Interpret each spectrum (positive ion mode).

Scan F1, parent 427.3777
101.060:483[C5H9O2+] 111.044:999[C6H7O2+] 128.954:32 129.055:596[C6H9O3+] 147.065:63[C6H11O4+] 164.920:37 269.211:88[C16H29O3+ (C10H22O lost)]
ID: C26H51O4+; most likely C26H50O4 as [M+H]+. No structure assigned. Observed at 5.9 min.
Possible structures for C26H50O4 [M+H]+ (probability): bis(8-methylnonyl) hexanedioate, CC(C)CCCCCCCOC(=O)CCCCC(=O)OCCCCCCCC(C)C (0.21); didecyl hexanedioate, CCCCCCCCCCOC(=O)CCCCC(=O)OCCCCCCCCCC (0.08); bis(5-methyl-2-propan-2-ylhexyl) hexanedioate, CC(C)CCC(COC(=O)CCCCC(=O)OCC(CCC(C)C)C(C)C)C(C)C (0.03); none of these (0.68)

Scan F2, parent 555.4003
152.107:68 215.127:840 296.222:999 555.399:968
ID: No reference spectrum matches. Formula candidates: C30H55N2O7+ 0.70. Assuming C30H55N2O7+: peaks explained: 296.222 C17H30NO3+, 215.127 C11H19O4+, 152.107 C9H14NO+. Observed at 4.6 min.

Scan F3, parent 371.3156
101.060:696[C5H9O2+] 105.034:140[C7H5O+] 111.044:999[C6H7O2+] 116.968:204 128.953:103 129.055:835[C6H9O3+] 147.065:108[C6H11O4+] 195.035:497 268.263:106 285.007:104
ID: [M+H]+ of C22H42O4; a weak lead is Di(2-ethylhexyl) adipate, CCCCC(CC)COC(=O)CCCCC(=O)OCC(CC)CCCC or something close to it. Observed at 5.7 min.
Possible structures for C22H42O4 [M+H]+ (probability): Di(2-ethylhexyl) adipate, CCCCC(CC)COC(=O)CCCCC(=O)OCC(CC)CCCC (0.38); Dioctyl adipate, CCCCCCCCOC(=O)CCCCC(=O)OCCCCCCCC (0.05); none of these (0.57)

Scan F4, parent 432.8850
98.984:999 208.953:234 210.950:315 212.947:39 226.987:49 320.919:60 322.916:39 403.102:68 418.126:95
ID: Reads as inorganic or metal-containing ion. Observed at 6.4 min.

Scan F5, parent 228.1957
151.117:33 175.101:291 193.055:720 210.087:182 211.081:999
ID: Composition C13H26NO2+; not identified further. Much of the strong signal is not assigned to this ion. Observed at 6.4 min.

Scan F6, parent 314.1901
232.112:798[C17H14N+ (C6H10 lost)] 233.115:78 314.190:999[C23H24N+ precursor]
ID: C23H24N+; most likely C23H23N as [M+H]+. No structure assigned. Observed at 6.7 min.

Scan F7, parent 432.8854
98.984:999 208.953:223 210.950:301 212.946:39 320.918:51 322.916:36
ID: Reads as inorganic or metal-containing ion. Observed at 5.4 min.

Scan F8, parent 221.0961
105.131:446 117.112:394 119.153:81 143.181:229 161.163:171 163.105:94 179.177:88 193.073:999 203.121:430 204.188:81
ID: Composition C16H13O+; not identified further. A better scan would help confirm this. Much of the strong signal is not assigned to this ion. Observed at 5.8 min.

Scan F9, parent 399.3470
101.060:446[C5H9O2+] 101.096:157[C6H13O+] 111.044:999[C6H7O2+] 128.953:143 129.055:742[C6H9O3+] 143.010:167 147.065:84[C6H11O4+] 199.073:928 255.195:87[C15H27O3+ (C9H20O lost)] 299.162:273
ID: C24H47O4+; most likely C24H46O4 as [M+H]+. No structure assigned. Observed at 4.8 min.
Possible structures for C24H46O4 [M+H]+ (probability): bis(7-methyloctyl) hexanedioate, CC(C)CCCCCCOC(=O)CCCCC(=O)OCCCCCCC(C)C (0.13); bis(3,5,5-trimethylhexyl) hexanedioate, CC(CCOC(=O)CCCCC(=O)OCCC(C)CC(C)(C)C)CC(C)(C)C (0.05); dinonyl hexanedioate, CCCCCCCCCOC(=O)CCCCC(=O)OCCCCCCCCC (0.04); none of these (0.78)

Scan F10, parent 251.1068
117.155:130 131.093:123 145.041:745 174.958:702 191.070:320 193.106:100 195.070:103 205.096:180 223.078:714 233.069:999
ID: Composition C17H15O2+; not identified further. A better scan would help confirm this. Much of the strong signal is not assigned to this ion. Observed at 6.8 min.

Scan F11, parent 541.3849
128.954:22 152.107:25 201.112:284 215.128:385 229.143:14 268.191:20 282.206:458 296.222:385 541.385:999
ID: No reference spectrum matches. Formula candidates: C29H53N2O7+ 0.73. Assuming C29H53N2O7+: assigned ions: 296.222 C17H30NO3+, 282.206 C16H28NO3+, 268.191 C15H26NO3+, 215.128 C11H19O4+, 201.112 C10H17O4+, 152.107 C9H14NO+. Observed at 4.3 min.

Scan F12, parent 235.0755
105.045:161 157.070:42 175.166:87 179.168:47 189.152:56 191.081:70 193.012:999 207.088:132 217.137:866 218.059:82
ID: Ion formula probably C16H11O2+. A better scan would help confirm this. Much of the strong signal is not assigned to this ion. Observed at 7.0 min.

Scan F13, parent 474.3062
128.954:42 215.127:999[C11H19O4+] 474.305:419[C24H44NO8+ precursor]
ID: Ion formula probably C24H44NO8+. Observed at 3.9 min.

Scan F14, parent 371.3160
101.060:255[C5H9O2+] 105.033:59[C7H5O+] 111.044:543[C6H7O2+] 128.953:114 129.055:489[C6H9O3+] 147.065:99[C6H11O4+] 184.889:90 195.035:54 268.264:60 282.206:999
ID: Ion formula probably C22H43O4+. Observed at 4.6 min.

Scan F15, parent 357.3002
91.054:85[C7H7+] 105.034:601[C7H5O+] 115.039:999[C5H7O3+] 133.050:75[C5H9O4+] 136.075:80 237.091:109 287.006:109 316.860:85 340.170:74 357.297:66[C21H41O4+ precursor]
ID: C21H41O4+; most likely C21H40O4 as [M+H]+. No structure assigned. A better scan would help confirm this. Observed at 7.2 min.

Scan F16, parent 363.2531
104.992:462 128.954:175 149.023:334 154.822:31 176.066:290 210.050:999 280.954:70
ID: Ion formula probably C22H35O4+. Much of the strong signal is not assigned to this ion. Observed at 3.9 min.

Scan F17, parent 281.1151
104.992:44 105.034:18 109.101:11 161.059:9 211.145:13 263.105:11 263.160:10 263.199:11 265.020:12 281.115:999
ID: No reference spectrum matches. Formula: undetermined. Mass differences fit H2O to 263.105. Small ions: 109.101 C8H13+. Observed at 5.0 min.

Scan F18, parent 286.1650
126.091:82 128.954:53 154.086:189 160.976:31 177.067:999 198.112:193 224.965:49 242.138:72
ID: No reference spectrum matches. Formula: undetermined. Small ions: 154.086 C8H12NO2+, 126.091 C7H12NO+. Observed at 4.2 min.

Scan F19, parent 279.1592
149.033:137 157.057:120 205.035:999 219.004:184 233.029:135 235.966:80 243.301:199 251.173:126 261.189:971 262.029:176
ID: Composition C16H23O4+; not identified further. A better scan would help confirm this. Much of the strong signal is not assigned to this ion. Observed at 6.8 min.

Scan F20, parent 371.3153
101.060:377[C5H9O2+] 105.034:221[C7H5O+] 111.044:799[C6H7O2+] 116.968:249 129.055:759[C6H9O3+] 147.065:110[C6H11O4+] 195.036:999 268.263:145 269.129:134 285.009:127
ID: Composition C22H43O4+; not identified further. Observed at 6.7 min.

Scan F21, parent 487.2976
112.140:31 128.953:115 184.888:76 215.128:75 313.061:40 319.109:264[C17H20O4P+ (C12H24 lost)] 375.171:999[C21H28O4P+ (C8H16 lost)] 431.235:99[C25H36O4P+ (C4H8 lost)]
ID: C29H44O4P+; most likely C29H43O4P as [M+H]+. No structure assigned. Observed at 4.8 min.
Possible structures for C29H43O4P [M+H]+ (probability): CC(C)(C)c1cc2c(c(C(C)(C)C)c1)OP(=O)(O)Oc1c(cc(C(C)(C)C)cc1C(C)(C)C)C2 (0.32); CC(C)(C)c1ccc2c(C(C)(C)C)c1Cc1c(C(C)(C)C)ccc(c1C(C)(C)C)OP(=O)(O)O2 (0.04); COP1(=O)Oc2c(cc(C(C)(C)C)cc2C(C)(C)C)-c2cc(C(C)(C)C)cc(C(C)(C)C)c2O1 (0.04); CC(C)(C)c1cc2c(c(C(C)(C)C)c1)Cc1c(cc(C(C)(C)C)cc1C(C)(C)C)OP(=O)(O)O2 (0.04); none of these (0.56)

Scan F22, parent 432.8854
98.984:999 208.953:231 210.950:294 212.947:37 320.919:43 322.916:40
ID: Reads as inorganic or metal-containing ion. Observed at 4.3 min.

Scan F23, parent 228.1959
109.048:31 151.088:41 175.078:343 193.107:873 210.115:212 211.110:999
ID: Composition C13H26NO2+; not identified further. A better scan would help confirm this. Much of the strong signal is not assigned to this ion. Observed at 5.4 min.

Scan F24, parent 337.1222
91.054:840[C7H7+] 105.034:104[C7H5O+] 231.080:486[C17H11O+ (C7H6O lost)] 259.075:254[C18H11O2+ (C6H6 lost)] 309.127:52[C23H17O+ (CO lost)] 337.122:999[C24H17O2+ precursor]
ID: Ion formula probably C24H17O2+. Observed at 6.4 min.

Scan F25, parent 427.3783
101.060:420[C5H9O2+] 111.044:999[C6H7O2+] 128.953:96 129.055:634[C6H9O3+] 147.065:47[C6H11O4+] 164.920:98 269.210:74 338.234:44
ID: C26H51O4+; most likely C26H50O4 as [M+H]+. No structure assigned. Observed at 4.9 min.
Possible structures for C26H50O4 [M+H]+ (probability): bis(8-methylnonyl) hexanedioate, CC(C)CCCCCCCOC(=O)CCCCC(=O)OCCCCCCCC(C)C (0.21); didecyl hexanedioate, CCCCCCCCCCOC(=O)CCCCC(=O)OCCCCCCCCCC (0.08); bis(5-methyl-2-propan-2-ylhexyl) hexanedioate, CC(C)CCC(COC(=O)CCCCC(=O)OCC(CCC(C)C)C(C)C)C(C)C (0.03); none of these (0.68)

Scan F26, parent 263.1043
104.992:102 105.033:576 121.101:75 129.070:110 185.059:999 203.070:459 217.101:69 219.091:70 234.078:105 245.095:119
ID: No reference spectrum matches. Formula: undetermined. Small ions: 129.070 C10H9+, 121.101 C9H13+. Observed at 6.3 min.

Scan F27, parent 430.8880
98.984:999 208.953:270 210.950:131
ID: Reads as inorganic or metal-containing ion. Observed at 6.6 min.

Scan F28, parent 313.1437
91.054:441[C7H7+] 105.034:999[C7H5O+] 111.044:450[C6H7O2+] 129.055:374[C6H9O3+ (C13H12O lost)] 149.023:252[C8H5O3+ (C11H16O lost)] 183.101:343[C10H15O3+ (C9H6O lost)] 232.112:253 271.167:194 277.216:308 281.194:267
ID: C19H21O4+; most likely C19H20O4 as [M+H]+. No structure assigned. Observed at 6.8 min.

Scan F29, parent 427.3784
101.060:456[C5H9O2+] 111.044:999[C6H7O2+] 129.055:608[C6H9O3+] 147.065:45[C6H11O4+] 164.921:38 187.129:31 269.212:41
ID: C26H51O4+; most likely C26H50O4 as [M+H]+. No structure assigned. Likely class: Fatty Acyls. Observed at 7.0 min.
Possible structures for C26H50O4 [M+H]+ (probability): bis(8-methylnonyl) hexanedioate, CC(C)CCCCCCCOC(=O)CCCCC(=O)OCCCCCCCC(C)C (0.21); didecyl hexanedioate, CCCCCCCCCCOC(=O)CCCCC(=O)OCCCCCCCCCC (0.08); bis(5-methyl-2-propan-2-ylhexyl) hexanedioate, CC(C)CCC(COC(=O)CCCCC(=O)OCC(CCC(C)C)C(C)C)C(C)C (0.03); none of these (0.68)

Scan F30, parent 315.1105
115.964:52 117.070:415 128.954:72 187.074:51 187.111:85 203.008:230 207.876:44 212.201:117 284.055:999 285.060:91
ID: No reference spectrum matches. Formula candidates: C14H20ClN2O4+ 0.08. Small ions: 117.070 C9H9+. Observed at 5.3 min.

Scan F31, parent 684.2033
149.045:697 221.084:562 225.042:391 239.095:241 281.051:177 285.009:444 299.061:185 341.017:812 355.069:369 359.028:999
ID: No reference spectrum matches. Formula: undetermined. Small ions: 149.045 C5H9O5+. Observed at 4.8 min.

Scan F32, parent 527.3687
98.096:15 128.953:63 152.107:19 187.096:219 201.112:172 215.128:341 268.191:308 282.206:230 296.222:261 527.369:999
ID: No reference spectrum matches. Formula candidates: C28H51N2O7+ 0.60. Assuming C28H51N2O7+: peaks explained: 296.222 C17H30NO3+, 282.206 C16H28NO3+, 268.191 C15H26NO3+, 215.128 C11H19O4+, 201.112 C10H17O4+, 187.096 C9H15O4+, 152.107 C9H14NO+, 98.096 C6H12N+. Observed at 4.2 min.

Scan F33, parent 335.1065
91.055:125[C7H7+] 114.037:183[C5H8NS+] 128.953:115 160.042:766[C6H10NO2S+ (C10H9NO2 lost)] 164.920:269 176.070:386[C10H10NO2+ (C6H9NO2S lost)] 210.049:547[C14H10S+•] 215.128:439 216.131:999 217.062:231
ID: Composition C16H19N2O4S+; not identified further. Observed at 3.8 min.

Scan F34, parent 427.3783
101.060:663[C5H9O2+] 111.044:999[C6H7O2+] 128.953:490 129.055:417[C6H9O3+] 147.066:40[C6H11O4+] 164.920:69 210.049:48 274.911:61 295.153:39 410.406:37
ID: C26H51O4+; most likely C26H50O4 as [M+H]+. No structure assigned. Observed at 3.9 min.
Possible structures for C26H50O4 [M+H]+ (probability): bis(8-methylnonyl) hexanedioate, CC(C)CCCCCCCOC(=O)CCCCC(=O)OCCCCCCCC(C)C (0.21); didecyl hexanedioate, CCCCCCCCCCOC(=O)CCCCC(=O)OCCCCCCCCCC (0.08); bis(5-methyl-2-propan-2-ylhexyl) hexanedioate, CC(C)CCC(COC(=O)CCCCC(=O)OCC(CCC(C)C)C(C)C)C(C)C (0.03); none of these (0.68)

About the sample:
Organism: Homo sapiens
Instrument: LTQ Orbitrap Velos
Study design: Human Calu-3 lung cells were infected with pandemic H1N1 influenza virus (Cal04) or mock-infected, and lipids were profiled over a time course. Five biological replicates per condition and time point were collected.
Strain: Calu-3
Material: cultured lung cells, lipid extract
Method: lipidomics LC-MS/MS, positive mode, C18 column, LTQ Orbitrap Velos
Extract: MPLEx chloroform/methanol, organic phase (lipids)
Treatment: mock infection
Time: 0 h
Title: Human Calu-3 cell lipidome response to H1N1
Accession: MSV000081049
